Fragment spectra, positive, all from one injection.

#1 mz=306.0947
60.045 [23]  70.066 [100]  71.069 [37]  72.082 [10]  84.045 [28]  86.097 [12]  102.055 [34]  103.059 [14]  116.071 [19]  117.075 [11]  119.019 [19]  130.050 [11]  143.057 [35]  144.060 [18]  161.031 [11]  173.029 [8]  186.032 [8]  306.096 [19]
Tentative composition C13H17NNaO6+. Confidence 0.59. Collision energy 27.5.
Peaks:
  60.045 C2H6NO+
  70.066 C4H8N+
  72.082 C4H10N+
  84.045 C4H6NO+
  86.097 C5H12N+
  102.055 C4H8NO2+
  116.071 C5H10NO2+
  130.050 C5H8NO3+
  306.096 precursor

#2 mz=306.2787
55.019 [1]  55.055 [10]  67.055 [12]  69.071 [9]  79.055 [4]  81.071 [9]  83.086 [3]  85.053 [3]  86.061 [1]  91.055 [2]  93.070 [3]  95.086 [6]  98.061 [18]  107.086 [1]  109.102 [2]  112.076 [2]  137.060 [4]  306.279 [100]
C20H36NO+; most likely C20H35NO as [M+H]+. No structure assigned. Confidence 0.73. Collision energy 27.5.
Structure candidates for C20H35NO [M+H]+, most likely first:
  2-[(8Z,11Z)-heptadeca-8,11-dienyl]-4,5-dihydro-1,3-oxazole, CCCCCC=CCC=CCCCCCCCC1=NCCO1 (0.49)
  none of these (0.51)
Peaks:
  55.019 C3H3O+
  55.055 C4H7+
  67.055 C5H7+
  69.071 C5H9+
  79.055 C6H7+
  81.071 C6H9+
  83.086 C6H11+
  86.061 C4H8NO+
  91.055 C7H7+
  93.070 C7H9+
  95.086 C7H11+
  98.061 C5H8NO+
  107.086 C8H11+
  109.102 C8H13+
  112.076 C6H10NO+
  306.279 precursor

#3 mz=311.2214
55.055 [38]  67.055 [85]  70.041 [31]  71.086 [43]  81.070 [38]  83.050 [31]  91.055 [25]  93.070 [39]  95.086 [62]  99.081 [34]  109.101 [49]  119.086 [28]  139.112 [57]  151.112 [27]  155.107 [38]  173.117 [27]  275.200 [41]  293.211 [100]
The ion is C18H31O4+. Confidence 1.00. Collision energy 27.5.
Peaks:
  55.055 C4H7+
  67.055 C5H7+
  71.086 C5H11+
  81.070 C6H9+
  83.050 C5H7O+
  91.055 C7H7+
  93.070 C7H9+
  95.086 C7H11+
  99.081 C6H11O+
  109.101 C8H13+
  119.086 C9H11+
  139.112 C9H15O+
  151.112 C10H15O+
  155.107 C9H15O2+
  173.117 C9H17O3+
  275.200 C18H27O2+

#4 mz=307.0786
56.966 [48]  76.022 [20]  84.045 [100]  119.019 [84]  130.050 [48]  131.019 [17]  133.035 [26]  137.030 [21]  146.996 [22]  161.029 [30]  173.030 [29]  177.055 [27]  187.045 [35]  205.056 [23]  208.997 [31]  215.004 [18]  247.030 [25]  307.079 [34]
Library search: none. No confident formula. Fragments with one fitting formula: 130.050 C5H8NO3+, 84.045 C4H6NO+. Collision energy 27.5.

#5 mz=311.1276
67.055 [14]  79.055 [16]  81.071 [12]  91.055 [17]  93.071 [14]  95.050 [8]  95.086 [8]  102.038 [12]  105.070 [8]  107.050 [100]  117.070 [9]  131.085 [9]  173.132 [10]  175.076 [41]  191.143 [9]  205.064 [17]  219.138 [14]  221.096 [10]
Tentative composition C19H19O4+. Confidence 0.84. Collision energy 27.5.
Peaks:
  67.055 C5H7+
  79.055 C6H7+
  81.071 C6H9+
  91.055 C7H7+
  93.071 C7H9+
  95.050 C6H7O+
  95.086 C7H11+
  105.070 C8H9+
  107.050 C7H7O+
  117.070 C9H9+
  131.085 C10H11+
  175.076 C11H11O2+
  205.064 C15H9O+
  221.096 C16H13O+

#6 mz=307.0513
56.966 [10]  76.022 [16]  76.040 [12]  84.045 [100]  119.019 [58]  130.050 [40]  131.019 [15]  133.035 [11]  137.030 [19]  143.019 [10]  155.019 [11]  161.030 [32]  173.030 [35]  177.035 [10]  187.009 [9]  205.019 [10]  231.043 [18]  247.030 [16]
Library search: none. No confident formula. Precursor loses C2H4O2 to 247.030, C6H8O6 to 131.019. Fragments with one fitting formula: 84.045 C4H6NO+, 76.040 C2H6NO2+. Collision energy 27.5.

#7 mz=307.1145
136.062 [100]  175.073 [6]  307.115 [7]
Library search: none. Candidate ion formulas, none certain: C12H15N6O4+ (87% of fragment height). Fragments with one fitting formula: 136.062 C5H6N5+. Collision energy 27.5.

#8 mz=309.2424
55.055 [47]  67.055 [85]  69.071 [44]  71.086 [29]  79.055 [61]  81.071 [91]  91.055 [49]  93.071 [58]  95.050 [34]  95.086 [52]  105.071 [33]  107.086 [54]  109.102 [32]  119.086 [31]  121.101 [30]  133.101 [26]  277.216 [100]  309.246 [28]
A weak lead: FA 18:3;O methyl ester, C19H32O3, [M+H]+. Confidence 0.63. Collision energy 27.5.
Peaks:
  55.055 C4H7+
  67.055 C5H7+
  69.071 C5H9+
  71.086 C5H11+
  79.055 C6H7+
  81.071 C6H9+
  91.055 C7H7+
  93.071 C7H9+
  95.050 C6H7O+
  95.086 C7H11+
  105.071 C8H9+
  107.086 C8H11+
  109.102 C8H13+
  119.086 C9H11+
  121.101 C9H13+
  133.101 C10H13+
  277.216 C18H29O2+
  309.246 precursor

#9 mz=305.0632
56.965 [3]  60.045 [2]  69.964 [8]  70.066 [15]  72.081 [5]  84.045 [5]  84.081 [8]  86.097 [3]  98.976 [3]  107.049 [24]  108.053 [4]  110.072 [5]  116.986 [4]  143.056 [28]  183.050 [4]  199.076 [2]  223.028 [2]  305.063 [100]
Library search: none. No confident formula. Fragments with one fitting formula: 110.072 C5H8N3+, 107.049 C7H7O+, 86.097 C5H12N+, 84.081 C5H10N+, 84.045 C4H6NO+, 72.081 C4H10N+. Collision energy 27.5.

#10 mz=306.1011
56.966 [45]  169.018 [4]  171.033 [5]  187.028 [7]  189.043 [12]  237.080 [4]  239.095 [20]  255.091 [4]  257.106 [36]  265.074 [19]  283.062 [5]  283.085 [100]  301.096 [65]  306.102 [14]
Tentative composition C16H14FN3NaO+. Some main peaks are unassigned, so the spectrum may be mixed. Collision energy 27.5.

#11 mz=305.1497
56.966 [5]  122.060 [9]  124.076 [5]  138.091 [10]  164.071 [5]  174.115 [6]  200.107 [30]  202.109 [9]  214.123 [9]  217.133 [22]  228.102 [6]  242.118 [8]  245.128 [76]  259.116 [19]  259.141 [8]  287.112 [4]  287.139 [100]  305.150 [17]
C16H21N2O4+; most likely C16H20N2O4 as [M+H]+. No structure assigned. Class: Pyrrolines. Confidence 0.95. Collision energy 27.5.
Structure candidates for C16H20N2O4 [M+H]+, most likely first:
  CCC1=C(C=C2NC(=O)C(CCC(=O)O)=C2C)NC(=O)C1C (0.15)
  CCC1C(=O)NC(C=C2NC(=O)C(CCC(=O)O)=C2C)=C1C (0.14)
  none of these (0.71)
Peaks:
  122.060 C7H8NO+
  124.076 C7H10NO+
  138.091 C8H12NO+
  164.071 C9H10NO2+
  200.107 C13H14NO+
  214.123 C14H16NO+
  217.133 C13H17N2O+
  228.102 C14H14NO2+
  242.118 C15H16NO2+
  245.128 C14H17N2O2+
  305.150 precursor

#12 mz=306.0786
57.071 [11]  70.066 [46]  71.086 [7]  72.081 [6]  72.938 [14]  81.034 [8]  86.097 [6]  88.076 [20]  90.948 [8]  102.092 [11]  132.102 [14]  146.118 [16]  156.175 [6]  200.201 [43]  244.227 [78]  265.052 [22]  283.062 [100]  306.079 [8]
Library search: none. No confident formula. Fragments with one fitting formula: 102.092 C5H12NO+, 88.076 C4H10NO+, 86.097 C5H12N+, 81.034 C5H5O+, 72.081 C4H10N+, 71.086 C5H11+. Collision energy 27.5.

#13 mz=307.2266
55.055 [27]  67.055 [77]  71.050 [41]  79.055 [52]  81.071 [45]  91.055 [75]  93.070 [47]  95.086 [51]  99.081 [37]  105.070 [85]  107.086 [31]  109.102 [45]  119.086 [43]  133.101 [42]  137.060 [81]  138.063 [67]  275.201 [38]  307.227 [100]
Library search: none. No confident formula. Precursor loses CH4O to 275.201. Fragments with one fitting formula: 133.101 C10H13+, 119.086 C9H11+, 109.102 C8H13+, 107.086 C8H11+, 105.070 C8H9+, 99.081 C6H11O+, 95.086 C7H11+, 93.070 C7H9+, 91.055 C7H7+, 81.071 C6H9+, 79.055 C6H7+. Collision energy 27.5.

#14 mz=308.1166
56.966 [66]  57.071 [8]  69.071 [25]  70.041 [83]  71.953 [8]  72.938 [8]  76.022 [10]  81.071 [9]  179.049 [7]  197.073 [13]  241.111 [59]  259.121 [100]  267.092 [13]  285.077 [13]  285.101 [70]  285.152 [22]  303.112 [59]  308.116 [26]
Reads as calcium adduct ion (CaC14H22NO4+). Confidence 0.76. Collision energy 27.5.

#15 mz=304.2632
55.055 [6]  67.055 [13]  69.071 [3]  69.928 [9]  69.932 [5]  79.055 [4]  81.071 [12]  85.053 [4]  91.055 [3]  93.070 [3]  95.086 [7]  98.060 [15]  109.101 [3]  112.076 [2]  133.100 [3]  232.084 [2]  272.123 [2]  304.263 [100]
Tentative composition C20H34NO+. Confidence 0.59. Collision energy 27.5.
Structure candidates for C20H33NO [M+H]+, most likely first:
  CCC=CCC=CCC=CCCCCCCCC1=NCCO1 (in silico) (0.12)
  none of these (0.88)
Peaks:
  55.055 C4H7+
  67.055 C5H7+
  69.071 C5H9+
  79.055 C6H7+
  81.071 C6H9+
  91.055 C7H7+
  93.070 C7H9+
  95.086 C7H11+
  98.060 C5H8NO+
  109.101 C8H13+
  112.076 C6H10NO+
  304.263 precursor

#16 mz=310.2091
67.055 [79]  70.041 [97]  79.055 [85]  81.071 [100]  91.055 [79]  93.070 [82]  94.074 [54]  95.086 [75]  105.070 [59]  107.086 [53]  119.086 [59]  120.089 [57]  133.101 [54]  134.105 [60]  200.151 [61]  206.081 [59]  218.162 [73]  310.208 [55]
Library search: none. No confident formula. Fragments with one fitting formula: 107.086 C8H11+, 105.070 C8H9+, 95.086 C7H11+, 93.070 C7H9+, 91.055 C7H7+, 81.071 C6H9+, 79.055 C6H7+. Collision energy 27.5.

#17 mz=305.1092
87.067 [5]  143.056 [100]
Likely Vicine, Nc1nc(N)c(OC2OC(CO)C(O)C(O)C2O)c(=O)[nH]1 or a close isomer (C10H16N4O7, [M+H]+). Confidence 0.78. Collision energy 27.5.
Structure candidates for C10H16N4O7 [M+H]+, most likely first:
  Vicine, Nc1nc(N)c(OC2OC(CO)C(O)C(O)C2O)c(=O)[nH]1 (0.22)
  none of these (0.78)
Peaks:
  143.056 C4H7N4O2+

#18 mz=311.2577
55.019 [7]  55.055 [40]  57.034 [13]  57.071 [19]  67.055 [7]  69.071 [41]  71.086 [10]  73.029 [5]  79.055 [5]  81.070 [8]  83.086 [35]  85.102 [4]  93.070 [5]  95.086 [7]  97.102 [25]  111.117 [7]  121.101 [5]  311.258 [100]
A weak lead: MG 16:1, C19H36O4, [M+H-H2O]+. Confidence 0.52. Collision energy 27.5.
Peaks:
  55.019 C3H3O+
  55.055 C4H7+
  57.034 C3H5O+
  57.071 C4H9+
  67.055 C5H7+
  69.071 C5H9+
  71.086 C5H11+
  73.029 C3H5O2+
  79.055 C6H7+
  81.070 C6H9+
  83.086 C6H11+
  85.102 C6H13+
  93.070 C7H9+
  95.086 C7H11+
  97.102 C7H13+
  111.117 C8H15+
  121.101 C9H13+
  311.258 precursor

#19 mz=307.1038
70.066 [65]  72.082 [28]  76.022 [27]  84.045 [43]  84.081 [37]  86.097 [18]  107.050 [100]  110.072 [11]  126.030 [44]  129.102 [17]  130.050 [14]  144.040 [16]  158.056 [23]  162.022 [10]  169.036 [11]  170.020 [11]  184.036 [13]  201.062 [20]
Tentative composition C13H15N4O5+. Confidence 0.59. Collision energy 27.5.
Peaks:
  70.066 C4H8N+
  72.082 C4H10N+
  84.045 C4H6NO+
  84.081 C5H10N+
  107.050 C7H7O+
  110.072 C5H8N3+
  126.030 C4H4N3O2+
  130.050 C5H8NO3+
  144.040 C4H6N3O3+
  158.056 C5H8N3O3+
  169.036 C5H5N4O3+
  170.020 C5H4N3O4+
  184.036 C6H6N3O4+
  201.062 C6H9N4O4+

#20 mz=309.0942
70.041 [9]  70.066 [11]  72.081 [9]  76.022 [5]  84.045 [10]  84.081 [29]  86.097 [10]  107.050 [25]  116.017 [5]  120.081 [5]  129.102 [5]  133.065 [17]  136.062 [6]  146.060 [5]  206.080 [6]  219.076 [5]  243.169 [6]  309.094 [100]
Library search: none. Candidate ion formulas, none certain: C11H13N6O5+ (84% of fragment height). Fragments with one fitting formula: 136.062 C5H6N5+, 133.065 C9H9O+, 129.102 C6H13N2O+, 120.081 C8H10N+, 107.050 C7H7O+, 86.097 C5H12N+, 84.081 C5H10N+, 84.045 C4H6NO+, 72.081 C4H10N+, 70.066 C4H8N+, 70.041 C2H4N3+. Collision energy 27.5.

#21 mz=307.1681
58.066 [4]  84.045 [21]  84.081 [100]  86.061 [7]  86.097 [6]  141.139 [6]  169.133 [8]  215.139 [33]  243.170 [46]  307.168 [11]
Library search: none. Candidate ion formulas, none certain: C13H27N2O4S+ (82% of fragment height). The first would be C13H26N2O4S as [M+H]+. Assuming C13H27N2O4S+: assigned ions: 243.170 C12H23N2O3+, 215.139 C10H19N2O3+, 169.133 C9H17N2O+, 141.139 C8H17N2+, 86.097 C5H12N+, 86.061 C4H8NO+, 84.081 C5H10N+, 84.045 C4H6NO+, 58.066 C3H8N+. Collision energy 27.5.

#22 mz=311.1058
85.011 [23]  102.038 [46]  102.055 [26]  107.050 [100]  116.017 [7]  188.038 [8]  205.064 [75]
Tentative composition C14H19N2O4S+. Confidence 0.51. Collision energy 27.5.
Peaks:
  85.011 C4H5S+
  102.038 C4H8NS+
  102.055 C4H8NO2+
  107.050 C7H7O+
  116.017 C4H6NOS+
  188.038 C7H10NO3S+
  205.064 C7H13N2O3S+

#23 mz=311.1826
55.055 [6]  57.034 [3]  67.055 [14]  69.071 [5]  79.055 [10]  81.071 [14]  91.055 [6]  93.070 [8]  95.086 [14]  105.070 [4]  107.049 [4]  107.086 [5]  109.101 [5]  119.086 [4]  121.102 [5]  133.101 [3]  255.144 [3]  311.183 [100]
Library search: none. No confident formula. Fragments with one fitting formula: 133.101 C10H13+, 121.102 C9H13+, 119.086 C9H11+, 109.101 C8H13+, 107.086 C8H11+, 107.049 C7H7O+, 105.070 C8H9+, 95.086 C7H11+, 93.070 C7H9+, 91.055 C7H7+, 81.071 C6H9+, 79.055 C6H7+. Collision energy 27.5.

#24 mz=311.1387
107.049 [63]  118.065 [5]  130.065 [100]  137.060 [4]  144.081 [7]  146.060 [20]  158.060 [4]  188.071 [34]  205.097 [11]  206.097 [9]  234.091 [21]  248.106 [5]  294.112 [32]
Tentatively O=C(O)C(Cc1c[nH]c2ccccc12)NCc1ccc(O)cc1 or a related isomer (C18H18N2O3, [M+H]+). Confidence 0.51. Collision energy 27.5.
Structure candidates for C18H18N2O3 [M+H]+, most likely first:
  O=C(O)C(Cc1c[nH]c2ccccc12)NCc1ccc(O)cc1 (0.28)
  O=C(O)C(Cc1c[nH]c2ccccc12)NCc1ccccc1O (0.04)
  none of these (0.68)
Peaks:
  107.049 C7H7O+
  118.065 C8H8N+
  130.065 C9H8N+
  137.060 C8H9O2+
  144.081 C10H10N+
  146.060 C9H8NO+
  158.060 C10H8NO+
  188.071 C11H10NO2+
  205.097 C11H13N2O2+
  206.097 C15H12N+
  234.091 C16H12NO+

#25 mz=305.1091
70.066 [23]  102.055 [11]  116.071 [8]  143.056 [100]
Likely Vicine, Nc1nc(N)c(OC2OC(CO)C(O)C(O)C2O)c(=O)[nH]1 or a close isomer (C10H16N4O7, [M+H]+). Confidence 0.74. Collision energy 27.5.
Structure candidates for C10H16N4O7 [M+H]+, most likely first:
  Vicine, Nc1nc(N)c(OC2OC(CO)C(O)C(O)C2O)c(=O)[nH]1 (0.21)
  none of these (0.79)
Peaks:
  70.066 C4H8N+
  102.055 C4H8NO2+
  116.071 C5H10NO2+
  143.056 C4H7N4O2+

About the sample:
Study organism: Cucurbita moschata
MS platform: Q Exactive
Study: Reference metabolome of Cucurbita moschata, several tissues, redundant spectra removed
